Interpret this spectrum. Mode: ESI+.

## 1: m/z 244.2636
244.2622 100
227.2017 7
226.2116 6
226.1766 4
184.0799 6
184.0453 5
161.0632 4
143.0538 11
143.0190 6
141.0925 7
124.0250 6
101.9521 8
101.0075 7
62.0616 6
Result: Tentative composition C15H34NO+. Observed at 1.1 min.

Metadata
Sample origin: Homo sapiens
Method: positive mode QTOF
Material: cultured liver cells
Strain: HepG2
Data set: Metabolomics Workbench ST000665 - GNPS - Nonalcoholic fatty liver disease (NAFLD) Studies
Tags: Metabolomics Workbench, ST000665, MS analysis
